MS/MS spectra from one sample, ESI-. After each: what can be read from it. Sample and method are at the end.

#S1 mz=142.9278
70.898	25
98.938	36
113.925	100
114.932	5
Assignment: Reads as inorganic or metal-containing ion. Retention time: 8.2 min. Collision energy 21.5.

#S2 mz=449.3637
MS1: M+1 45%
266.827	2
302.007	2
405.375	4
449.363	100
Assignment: Ion C28H49O4-, likely [M-H]- of C28H50O4; structure open. Retention time: 8.1 min. Collision energy 21.5.

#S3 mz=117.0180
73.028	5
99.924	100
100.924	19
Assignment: Reads as inorganic or metal-containing ion. The spectrum may be mixed. Retention time: 8.2 min. Collision energy 21.5.

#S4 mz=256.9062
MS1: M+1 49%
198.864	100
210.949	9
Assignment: Reads as inorganic or metal-containing ion. A better scan would help confirm this. Retention time: 8.2 min. Collision energy 21.5.

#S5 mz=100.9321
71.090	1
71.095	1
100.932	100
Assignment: Reads as inorganic or metal-containing ion. A better scan would help confirm this. Retention time: 8.2 min. Collision energy 21.5.

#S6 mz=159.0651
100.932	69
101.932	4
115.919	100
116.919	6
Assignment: Reads as inorganic or metal-containing ion. The spectrum may be mixed. Retention time: 8.1 min. Collision energy 21.5.

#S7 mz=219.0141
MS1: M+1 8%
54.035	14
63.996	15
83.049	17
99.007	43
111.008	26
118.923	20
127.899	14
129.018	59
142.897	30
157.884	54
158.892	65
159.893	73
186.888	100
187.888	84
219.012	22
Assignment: Reads as inorganic or metal-containing ion. Retention time: 8.2 min. Collision energy 21.5.

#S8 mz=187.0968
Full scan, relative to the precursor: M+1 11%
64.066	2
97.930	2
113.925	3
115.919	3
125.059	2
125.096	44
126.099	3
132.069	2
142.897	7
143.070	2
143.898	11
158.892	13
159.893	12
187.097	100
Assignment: Reads as inorganic or metal-containing ion. A better scan would help confirm this. Retention time: 8.2 min. Collision energy 21.5.

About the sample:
Organism: Solanum lycopersicum
Acquired on: Thermo Q Exactive Plus Orbitrap
Strain: Moneymaker
Material: roots
Treatment: hypoxia (48 h waterlogging)
Extract: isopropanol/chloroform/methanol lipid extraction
Method: C30 reversed phase, negative mode
Run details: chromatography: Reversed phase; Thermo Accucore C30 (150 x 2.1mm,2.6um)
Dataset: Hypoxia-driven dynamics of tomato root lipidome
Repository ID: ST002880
